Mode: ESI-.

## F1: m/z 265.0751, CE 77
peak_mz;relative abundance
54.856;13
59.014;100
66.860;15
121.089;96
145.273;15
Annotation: Ion formula C10H17O6S-; adduct and structure open. This scan alone may not settle the call. Much of the strong signal is not assigned to this ion. RT = 413 s

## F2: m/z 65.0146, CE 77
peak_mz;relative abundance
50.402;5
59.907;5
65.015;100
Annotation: Ion formula probably C3HN2-. This scan alone may not settle the call. RT = 413 s

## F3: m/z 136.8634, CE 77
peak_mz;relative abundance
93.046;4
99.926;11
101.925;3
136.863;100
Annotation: Likely inorganic or metal-containing ion. This scan alone may not settle the call. The spectrum may be mixed. RT = 414 s

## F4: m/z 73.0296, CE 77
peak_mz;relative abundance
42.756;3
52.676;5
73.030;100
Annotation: Ion formula C3H5O2-; adduct and structure open. This scan alone may not settle the call. RT = 414 s

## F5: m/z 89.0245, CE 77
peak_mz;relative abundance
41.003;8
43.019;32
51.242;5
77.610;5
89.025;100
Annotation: Ion formula C3H5O3-; adduct and structure open. RT = 414 s.
Annotated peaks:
41.003 = C2HO-
43.019 = C2H3O-
89.025 = precursor

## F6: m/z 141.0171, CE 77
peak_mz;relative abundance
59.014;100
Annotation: Ion formula probably C4H6NaO4-. Another ion of the same compound would help confirm this. RT = 415 s.
Annotated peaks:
59.014 = C2H3O2-

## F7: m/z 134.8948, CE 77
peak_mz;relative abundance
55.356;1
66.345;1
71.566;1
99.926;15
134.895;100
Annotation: Likely inorganic or metal-containing ion. This scan alone may not settle the call. RT = 415 s

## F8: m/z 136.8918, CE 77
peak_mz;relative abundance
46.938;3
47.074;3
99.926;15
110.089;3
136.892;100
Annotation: Likely inorganic or metal-containing ion. The spectrum may be mixed. RT = 415 s

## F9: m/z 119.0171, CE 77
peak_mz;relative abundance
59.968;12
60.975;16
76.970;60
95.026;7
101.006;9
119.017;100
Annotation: Ion formula probably C4H7O2S-. Class: Sulfonyls. RT = 415 s.
Annotated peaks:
60.975 = CHOS-
76.970 = CHO2S-
101.006 = C4H5OS-
119.017 = precursor

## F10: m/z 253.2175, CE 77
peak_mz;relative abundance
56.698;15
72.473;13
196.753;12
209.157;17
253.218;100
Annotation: Ion formula C16H29O2-; adduct and structure open. This scan alone may not settle the call. RT = 416 s

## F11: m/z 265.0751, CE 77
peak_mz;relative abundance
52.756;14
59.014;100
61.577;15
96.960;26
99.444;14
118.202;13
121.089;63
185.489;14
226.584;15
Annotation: Ion formula C10H17O6S-; adduct and structure open. This scan alone may not settle the call. Much of the strong signal is not assigned to this ion. RT = 417 s

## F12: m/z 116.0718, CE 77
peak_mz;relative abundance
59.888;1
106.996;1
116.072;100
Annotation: Ion formula C5H10NO2-; adduct and structure open. This scan alone may not settle the call. RT = 417 s

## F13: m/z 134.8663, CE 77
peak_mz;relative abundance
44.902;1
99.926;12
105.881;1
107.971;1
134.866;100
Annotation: Likely inorganic or metal-containing ion. The spectrum may be mixed. RT = 417 s

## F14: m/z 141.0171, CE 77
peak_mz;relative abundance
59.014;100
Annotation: Ion formula probably C4H6NaO4-. Another ion of the same compound would help confirm this. RT = 418 s.
Annotated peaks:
59.014 = C2H3O2-

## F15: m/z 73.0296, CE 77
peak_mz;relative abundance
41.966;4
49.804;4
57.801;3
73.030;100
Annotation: Ion formula probably C3H5O2-. This scan alone may not settle the call. RT = 418 s

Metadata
Organism or sample type: Escherichia coli
Mass spectrometer: Thermo Orbitrap Exploris 240
Time: 2 h
Treatment: untreated growth control
Strain: clinical isolate
Material: bacterial cell pellet
Run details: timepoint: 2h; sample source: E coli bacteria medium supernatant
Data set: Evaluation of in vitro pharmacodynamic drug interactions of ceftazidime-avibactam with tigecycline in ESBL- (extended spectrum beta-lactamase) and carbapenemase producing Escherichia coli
